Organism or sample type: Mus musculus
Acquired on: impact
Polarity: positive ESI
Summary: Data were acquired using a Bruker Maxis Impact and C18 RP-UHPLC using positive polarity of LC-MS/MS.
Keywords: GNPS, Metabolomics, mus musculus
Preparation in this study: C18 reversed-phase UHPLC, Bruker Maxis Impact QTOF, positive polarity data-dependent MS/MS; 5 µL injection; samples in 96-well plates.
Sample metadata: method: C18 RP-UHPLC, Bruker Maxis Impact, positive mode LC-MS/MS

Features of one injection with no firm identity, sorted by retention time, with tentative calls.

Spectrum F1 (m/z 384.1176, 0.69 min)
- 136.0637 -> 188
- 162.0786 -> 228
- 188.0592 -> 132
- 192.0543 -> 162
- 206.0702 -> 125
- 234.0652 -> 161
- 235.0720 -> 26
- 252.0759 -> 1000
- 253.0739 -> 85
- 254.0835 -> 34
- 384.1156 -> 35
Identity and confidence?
Ion formula probably C14H18N5O8+. This scan alone may not settle the call.

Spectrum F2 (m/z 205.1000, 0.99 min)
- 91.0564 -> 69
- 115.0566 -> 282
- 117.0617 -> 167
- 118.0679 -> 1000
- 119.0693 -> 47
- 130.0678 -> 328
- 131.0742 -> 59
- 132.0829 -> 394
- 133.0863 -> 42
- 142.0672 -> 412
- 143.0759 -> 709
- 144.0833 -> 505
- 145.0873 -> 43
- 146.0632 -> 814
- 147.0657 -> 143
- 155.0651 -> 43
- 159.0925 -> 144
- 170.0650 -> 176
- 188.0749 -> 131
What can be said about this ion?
Ion C11H13N2O2+, likely [M+H]+ of C11H12N2O2; structure open. Some main peaks are unassigned, so the spectrum may be mixed.

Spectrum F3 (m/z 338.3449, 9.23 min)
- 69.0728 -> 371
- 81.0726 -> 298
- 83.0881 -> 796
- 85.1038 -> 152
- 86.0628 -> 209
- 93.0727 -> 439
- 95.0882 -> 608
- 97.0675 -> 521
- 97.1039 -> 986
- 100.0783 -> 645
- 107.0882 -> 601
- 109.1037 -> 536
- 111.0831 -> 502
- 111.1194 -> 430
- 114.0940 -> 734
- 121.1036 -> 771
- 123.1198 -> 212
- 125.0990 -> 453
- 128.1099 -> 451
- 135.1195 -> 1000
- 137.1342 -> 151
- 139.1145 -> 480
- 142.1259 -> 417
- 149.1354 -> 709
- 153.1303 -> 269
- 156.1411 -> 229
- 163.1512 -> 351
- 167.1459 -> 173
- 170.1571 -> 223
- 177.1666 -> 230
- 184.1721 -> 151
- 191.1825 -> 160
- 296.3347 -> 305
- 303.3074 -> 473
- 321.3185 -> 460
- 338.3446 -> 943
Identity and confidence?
Neutral losses: NH3 to 321.3185, H2O + NH3 to 303.3074, C2H2O to 296.3347. No formula scored well. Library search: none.

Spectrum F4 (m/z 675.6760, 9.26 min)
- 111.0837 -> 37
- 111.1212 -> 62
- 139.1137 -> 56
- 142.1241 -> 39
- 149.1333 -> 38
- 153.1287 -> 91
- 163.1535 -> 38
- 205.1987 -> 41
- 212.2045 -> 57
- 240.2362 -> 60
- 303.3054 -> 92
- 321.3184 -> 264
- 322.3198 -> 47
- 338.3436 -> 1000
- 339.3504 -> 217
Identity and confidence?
The ion is C44H87N2O2+. This scan alone may not settle the call.
Fragment ions: m/z 338.3436 C22H44NO+; m/z 303.3054 C22H39+

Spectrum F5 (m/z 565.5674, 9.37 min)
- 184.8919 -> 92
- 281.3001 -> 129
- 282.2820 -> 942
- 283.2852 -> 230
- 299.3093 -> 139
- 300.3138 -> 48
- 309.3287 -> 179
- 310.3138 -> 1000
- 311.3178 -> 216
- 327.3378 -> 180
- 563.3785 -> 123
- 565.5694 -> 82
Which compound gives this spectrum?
Ion formula probably C36H73N2O2+. The call may need more than this one scan. Some main peaks are unassigned, so the spectrum may be mixed.

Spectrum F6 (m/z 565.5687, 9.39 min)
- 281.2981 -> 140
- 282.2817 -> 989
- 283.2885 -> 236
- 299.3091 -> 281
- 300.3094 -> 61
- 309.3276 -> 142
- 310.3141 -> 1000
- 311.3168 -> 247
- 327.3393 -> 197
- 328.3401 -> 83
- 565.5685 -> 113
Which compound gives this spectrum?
Ion formula probably C36H73N2O2+. The call may need more than this one scan.

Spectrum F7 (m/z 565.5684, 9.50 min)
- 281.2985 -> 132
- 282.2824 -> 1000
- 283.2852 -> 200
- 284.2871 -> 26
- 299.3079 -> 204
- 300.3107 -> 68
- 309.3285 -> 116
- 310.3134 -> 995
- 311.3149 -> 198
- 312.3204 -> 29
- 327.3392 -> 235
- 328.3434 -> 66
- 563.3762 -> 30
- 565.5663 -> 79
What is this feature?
Ion formula probably C36H73N2O2+. The call may need more than this one scan.

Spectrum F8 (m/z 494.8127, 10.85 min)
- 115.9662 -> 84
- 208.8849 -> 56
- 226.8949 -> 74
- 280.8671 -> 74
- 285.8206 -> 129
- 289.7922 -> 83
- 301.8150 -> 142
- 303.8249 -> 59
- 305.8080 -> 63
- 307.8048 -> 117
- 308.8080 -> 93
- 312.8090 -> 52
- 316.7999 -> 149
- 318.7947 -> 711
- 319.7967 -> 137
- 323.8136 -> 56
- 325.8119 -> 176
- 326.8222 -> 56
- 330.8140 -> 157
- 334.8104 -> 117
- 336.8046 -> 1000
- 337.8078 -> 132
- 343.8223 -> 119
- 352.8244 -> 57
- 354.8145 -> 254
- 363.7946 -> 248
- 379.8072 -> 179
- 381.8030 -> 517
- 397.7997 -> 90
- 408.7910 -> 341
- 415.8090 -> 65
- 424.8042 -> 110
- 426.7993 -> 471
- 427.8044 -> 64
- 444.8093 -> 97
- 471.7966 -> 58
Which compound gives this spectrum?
Likely inorganic or metal-containing ion.

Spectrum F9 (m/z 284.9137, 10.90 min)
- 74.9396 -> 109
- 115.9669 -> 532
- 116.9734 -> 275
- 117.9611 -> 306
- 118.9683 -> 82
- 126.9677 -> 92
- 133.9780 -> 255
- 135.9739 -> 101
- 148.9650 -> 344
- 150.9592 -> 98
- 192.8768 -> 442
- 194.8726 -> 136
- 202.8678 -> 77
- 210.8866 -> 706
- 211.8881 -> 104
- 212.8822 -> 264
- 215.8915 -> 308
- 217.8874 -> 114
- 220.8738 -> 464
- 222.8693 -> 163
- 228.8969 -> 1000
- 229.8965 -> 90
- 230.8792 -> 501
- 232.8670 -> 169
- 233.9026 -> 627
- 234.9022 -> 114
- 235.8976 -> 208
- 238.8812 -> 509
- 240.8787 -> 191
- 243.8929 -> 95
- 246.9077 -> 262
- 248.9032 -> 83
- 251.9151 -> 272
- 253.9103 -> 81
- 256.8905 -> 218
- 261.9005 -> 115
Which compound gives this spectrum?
Likely inorganic or metal-containing ion.

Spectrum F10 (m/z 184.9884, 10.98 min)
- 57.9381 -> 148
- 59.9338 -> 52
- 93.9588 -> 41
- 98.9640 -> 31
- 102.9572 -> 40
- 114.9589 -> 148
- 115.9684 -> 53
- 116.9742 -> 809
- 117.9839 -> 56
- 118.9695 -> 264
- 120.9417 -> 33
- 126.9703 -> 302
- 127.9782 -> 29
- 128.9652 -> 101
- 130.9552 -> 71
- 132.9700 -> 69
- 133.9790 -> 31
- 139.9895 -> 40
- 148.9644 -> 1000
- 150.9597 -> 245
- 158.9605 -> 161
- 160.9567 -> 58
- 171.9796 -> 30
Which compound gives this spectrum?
Likely inorganic or metal-containing ion.

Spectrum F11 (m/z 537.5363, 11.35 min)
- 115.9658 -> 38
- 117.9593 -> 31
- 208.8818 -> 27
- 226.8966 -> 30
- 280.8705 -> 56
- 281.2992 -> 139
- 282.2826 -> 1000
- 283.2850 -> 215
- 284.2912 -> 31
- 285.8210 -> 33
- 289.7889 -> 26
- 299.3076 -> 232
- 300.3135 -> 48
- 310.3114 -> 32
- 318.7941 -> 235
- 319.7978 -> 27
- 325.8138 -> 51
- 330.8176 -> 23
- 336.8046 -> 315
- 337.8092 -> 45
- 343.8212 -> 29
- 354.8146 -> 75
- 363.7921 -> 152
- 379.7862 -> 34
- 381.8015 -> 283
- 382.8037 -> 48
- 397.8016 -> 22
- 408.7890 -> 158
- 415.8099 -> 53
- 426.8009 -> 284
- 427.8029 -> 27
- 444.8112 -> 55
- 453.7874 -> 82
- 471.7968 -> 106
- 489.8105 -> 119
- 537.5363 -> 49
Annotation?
The ion is C34H69N2O2+. This scan alone may not settle the call. Some main peaks are unassigned, so the spectrum may be mixed.

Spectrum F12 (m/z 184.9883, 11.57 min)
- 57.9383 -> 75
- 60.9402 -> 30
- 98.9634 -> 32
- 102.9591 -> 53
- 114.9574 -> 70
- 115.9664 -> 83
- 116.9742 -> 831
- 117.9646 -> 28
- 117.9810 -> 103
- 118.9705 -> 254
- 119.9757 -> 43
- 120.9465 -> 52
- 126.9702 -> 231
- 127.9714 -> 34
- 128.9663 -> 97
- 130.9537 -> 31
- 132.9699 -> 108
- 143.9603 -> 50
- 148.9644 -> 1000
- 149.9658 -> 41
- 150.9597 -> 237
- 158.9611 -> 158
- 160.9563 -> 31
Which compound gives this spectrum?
Likely inorganic or metal-containing ion.

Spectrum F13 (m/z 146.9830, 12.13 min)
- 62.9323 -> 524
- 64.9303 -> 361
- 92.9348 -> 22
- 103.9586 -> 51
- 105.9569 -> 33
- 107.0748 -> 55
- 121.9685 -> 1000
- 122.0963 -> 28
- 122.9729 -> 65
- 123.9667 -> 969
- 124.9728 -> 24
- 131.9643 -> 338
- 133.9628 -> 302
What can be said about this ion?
Likely inorganic or metal-containing ion.

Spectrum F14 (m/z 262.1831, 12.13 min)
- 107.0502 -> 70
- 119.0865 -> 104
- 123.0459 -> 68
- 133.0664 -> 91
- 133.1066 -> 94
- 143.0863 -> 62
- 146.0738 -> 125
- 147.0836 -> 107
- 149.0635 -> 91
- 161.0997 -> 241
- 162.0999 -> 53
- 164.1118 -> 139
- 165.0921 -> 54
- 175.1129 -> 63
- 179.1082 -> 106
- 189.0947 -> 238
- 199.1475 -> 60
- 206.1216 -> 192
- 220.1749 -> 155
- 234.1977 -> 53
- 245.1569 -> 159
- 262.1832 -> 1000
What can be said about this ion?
Neutral losses: NH3 to 245.1569. Candidate ion formulas, none certain: C13H28NO2S+ (50% of fragment height). The first would be C13H27NO2S as [M+H]+. Assuming C13H28NO2S+: main product ions: 245.1569 C13H25O2S+, 206.1216 C9H20NO2S+, 189.0947 C9H17O2S+, 161.0997 C8H17OS+, 149.0635 C6H13O2S+, 147.0836 C7H15OS+, 123.0459 C4H11O2S+, 119.0865 C9H11+. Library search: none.

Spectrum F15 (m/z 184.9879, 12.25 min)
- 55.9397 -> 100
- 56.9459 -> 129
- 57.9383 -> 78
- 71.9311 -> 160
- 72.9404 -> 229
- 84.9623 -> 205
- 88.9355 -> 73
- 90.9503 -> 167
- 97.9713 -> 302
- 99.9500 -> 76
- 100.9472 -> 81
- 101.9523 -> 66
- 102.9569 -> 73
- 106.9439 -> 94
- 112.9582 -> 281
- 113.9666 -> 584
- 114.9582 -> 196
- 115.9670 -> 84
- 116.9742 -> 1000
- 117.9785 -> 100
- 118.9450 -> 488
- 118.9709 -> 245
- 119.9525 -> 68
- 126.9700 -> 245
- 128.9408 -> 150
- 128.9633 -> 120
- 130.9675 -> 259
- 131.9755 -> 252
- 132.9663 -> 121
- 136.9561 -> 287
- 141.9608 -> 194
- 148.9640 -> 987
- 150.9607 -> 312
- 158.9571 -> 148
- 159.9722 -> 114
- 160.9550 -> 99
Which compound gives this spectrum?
Likely inorganic or metal-containing ion.
